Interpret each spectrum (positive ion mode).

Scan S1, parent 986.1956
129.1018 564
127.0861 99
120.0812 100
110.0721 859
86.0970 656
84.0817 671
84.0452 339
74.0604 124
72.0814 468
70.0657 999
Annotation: Small ions: 86.0970 C5H12N+, 84.0452 C4H6NO+, 74.0604 C3H8NO+, 72.0814 C4H10N+, 70.0657 C4H8N+.

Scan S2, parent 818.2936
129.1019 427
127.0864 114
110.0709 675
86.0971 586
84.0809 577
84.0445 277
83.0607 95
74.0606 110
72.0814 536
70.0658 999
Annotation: Small ions: 110.0709 C5H8N3+, 86.0971 C5H12N+, 84.0809 C5H10N+, 84.0445 C4H6NO+, 83.0607 C4H7N2+, 74.0606 C3H8NO+, 72.0814 C4H10N+, 70.0658 C4H8N+.

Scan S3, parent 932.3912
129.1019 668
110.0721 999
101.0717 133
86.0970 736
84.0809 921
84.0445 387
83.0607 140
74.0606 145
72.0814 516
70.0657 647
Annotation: Small ions: 101.0717 C4H9N2O+, 86.0970 C5H12N+, 84.0809 C5H10N+, 84.0445 C4H6NO+, 83.0607 C4H7N2+, 74.0606 C3H8NO+, 72.0814 C4H10N+, 70.0657 C4H8N+.

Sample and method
Species named by the depositors: Rattus norvegicus
MS platform: Thermo Q Exactive HF-X Orbitrap
Method: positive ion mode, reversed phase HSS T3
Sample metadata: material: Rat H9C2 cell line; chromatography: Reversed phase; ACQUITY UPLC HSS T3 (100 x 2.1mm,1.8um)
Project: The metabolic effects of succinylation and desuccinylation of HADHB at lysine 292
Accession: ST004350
